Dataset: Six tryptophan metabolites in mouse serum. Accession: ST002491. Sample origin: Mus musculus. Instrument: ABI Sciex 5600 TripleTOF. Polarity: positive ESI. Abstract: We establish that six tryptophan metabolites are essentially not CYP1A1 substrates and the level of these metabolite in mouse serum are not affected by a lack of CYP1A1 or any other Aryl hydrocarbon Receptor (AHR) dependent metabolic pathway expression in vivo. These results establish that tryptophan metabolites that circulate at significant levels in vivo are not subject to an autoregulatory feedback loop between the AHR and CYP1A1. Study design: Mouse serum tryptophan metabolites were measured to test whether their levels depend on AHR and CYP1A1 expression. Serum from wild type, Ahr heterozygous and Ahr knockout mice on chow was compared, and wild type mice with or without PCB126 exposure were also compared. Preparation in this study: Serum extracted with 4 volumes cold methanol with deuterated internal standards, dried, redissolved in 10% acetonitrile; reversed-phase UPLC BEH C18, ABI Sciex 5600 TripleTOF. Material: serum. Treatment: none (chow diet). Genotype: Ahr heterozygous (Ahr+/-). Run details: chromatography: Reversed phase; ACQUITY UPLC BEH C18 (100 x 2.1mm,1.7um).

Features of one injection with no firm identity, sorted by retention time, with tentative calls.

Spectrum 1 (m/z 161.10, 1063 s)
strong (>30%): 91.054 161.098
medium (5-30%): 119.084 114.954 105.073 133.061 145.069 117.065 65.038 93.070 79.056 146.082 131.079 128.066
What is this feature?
No confident formula. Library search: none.

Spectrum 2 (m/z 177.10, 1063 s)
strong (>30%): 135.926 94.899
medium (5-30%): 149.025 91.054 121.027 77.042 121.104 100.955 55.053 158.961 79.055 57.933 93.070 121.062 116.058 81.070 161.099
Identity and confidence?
Low-mass fragments fit 93.070 C7H9+. No confident formula. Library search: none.

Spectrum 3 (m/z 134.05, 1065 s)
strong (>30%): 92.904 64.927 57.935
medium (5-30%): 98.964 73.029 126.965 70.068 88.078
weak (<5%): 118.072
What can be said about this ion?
Likely inorganic or metal-containing ion.

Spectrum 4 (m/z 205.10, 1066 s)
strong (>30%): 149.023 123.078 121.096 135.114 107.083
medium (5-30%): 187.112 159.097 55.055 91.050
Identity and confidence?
Low-mass fragments fit 55.055 C4H7+. No confident formula. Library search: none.

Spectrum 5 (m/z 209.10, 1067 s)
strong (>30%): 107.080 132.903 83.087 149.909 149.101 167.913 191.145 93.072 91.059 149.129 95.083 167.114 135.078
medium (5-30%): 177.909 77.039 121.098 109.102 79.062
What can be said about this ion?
Likely inorganic or metal-containing ion. A better scan would help confirm this.

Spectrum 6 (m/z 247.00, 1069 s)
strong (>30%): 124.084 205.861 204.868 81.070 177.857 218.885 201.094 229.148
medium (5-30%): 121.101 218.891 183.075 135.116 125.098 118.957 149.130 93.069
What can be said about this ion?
Likely inorganic or metal-containing ion. A better scan would help confirm this.

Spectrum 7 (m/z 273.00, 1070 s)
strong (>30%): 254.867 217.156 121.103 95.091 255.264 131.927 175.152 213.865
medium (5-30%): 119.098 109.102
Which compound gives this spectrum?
Likely inorganic or metal-containing ion. A better scan would help confirm this.

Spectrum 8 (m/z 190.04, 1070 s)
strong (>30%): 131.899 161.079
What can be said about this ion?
Likely inorganic or metal-containing ion. A better scan would help confirm this.

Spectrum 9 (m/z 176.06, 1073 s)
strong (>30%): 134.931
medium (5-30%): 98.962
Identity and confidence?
Likely inorganic or metal-containing ion. A better scan would help confirm this.

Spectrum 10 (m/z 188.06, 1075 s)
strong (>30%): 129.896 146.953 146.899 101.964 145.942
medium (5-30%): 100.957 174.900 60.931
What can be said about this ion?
Likely inorganic or metal-containing ion.

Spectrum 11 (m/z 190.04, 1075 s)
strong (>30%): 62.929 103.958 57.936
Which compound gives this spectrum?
Likely inorganic or metal-containing ion. A better scan would help confirm this.

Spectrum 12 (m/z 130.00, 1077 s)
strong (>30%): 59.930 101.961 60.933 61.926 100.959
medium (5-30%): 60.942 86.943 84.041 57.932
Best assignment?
Likely inorganic or metal-containing ion.

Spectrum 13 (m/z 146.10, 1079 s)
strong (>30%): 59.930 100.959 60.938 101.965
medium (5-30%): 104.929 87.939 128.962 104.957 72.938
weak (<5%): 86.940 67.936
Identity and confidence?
Likely inorganic or metal-containing ion.

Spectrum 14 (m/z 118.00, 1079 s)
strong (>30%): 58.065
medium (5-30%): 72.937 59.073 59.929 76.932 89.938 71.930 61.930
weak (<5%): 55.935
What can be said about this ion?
Likely inorganic or metal-containing ion. A better scan would help confirm this.

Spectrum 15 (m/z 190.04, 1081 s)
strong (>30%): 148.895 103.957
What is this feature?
Likely inorganic or metal-containing ion. A better scan would help confirm this.

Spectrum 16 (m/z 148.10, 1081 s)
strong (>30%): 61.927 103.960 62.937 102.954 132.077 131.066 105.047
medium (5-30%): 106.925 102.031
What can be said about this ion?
Likely inorganic or metal-containing ion.

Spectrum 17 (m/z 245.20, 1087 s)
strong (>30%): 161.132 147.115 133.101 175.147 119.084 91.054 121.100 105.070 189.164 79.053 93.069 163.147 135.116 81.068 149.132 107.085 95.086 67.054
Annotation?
Likely inorganic or metal-containing ion. A better scan would help confirm this.

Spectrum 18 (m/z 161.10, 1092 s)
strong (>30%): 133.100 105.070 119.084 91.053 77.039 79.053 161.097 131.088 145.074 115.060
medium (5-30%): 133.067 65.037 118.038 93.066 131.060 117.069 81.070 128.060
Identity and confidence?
No confident formula. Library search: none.

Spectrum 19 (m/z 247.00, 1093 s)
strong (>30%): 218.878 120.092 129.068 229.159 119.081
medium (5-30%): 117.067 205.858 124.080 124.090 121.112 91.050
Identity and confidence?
Likely inorganic or metal-containing ion. A better scan would help confirm this.

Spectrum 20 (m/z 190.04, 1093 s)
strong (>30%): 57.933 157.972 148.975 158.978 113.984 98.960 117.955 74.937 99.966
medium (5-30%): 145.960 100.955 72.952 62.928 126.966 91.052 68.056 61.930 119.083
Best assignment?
Likely inorganic or metal-containing ion.

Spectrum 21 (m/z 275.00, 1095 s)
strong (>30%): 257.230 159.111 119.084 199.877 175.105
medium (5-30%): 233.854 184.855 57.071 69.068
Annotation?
Likely inorganic or metal-containing ion. A better scan would help confirm this.

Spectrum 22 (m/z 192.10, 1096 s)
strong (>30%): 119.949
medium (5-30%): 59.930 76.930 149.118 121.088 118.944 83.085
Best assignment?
Likely inorganic or metal-containing ion. A better scan would help confirm this.

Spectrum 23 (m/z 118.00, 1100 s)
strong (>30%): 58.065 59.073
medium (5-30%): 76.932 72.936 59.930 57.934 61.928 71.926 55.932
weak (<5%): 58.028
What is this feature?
Likely inorganic or metal-containing ion. A better scan would help confirm this.

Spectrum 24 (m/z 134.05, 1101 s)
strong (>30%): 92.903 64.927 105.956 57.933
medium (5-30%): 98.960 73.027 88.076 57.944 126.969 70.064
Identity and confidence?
Likely inorganic or metal-containing ion.

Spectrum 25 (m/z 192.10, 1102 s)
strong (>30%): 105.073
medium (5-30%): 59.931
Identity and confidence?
Likely inorganic or metal-containing ion. A better scan would help confirm this.
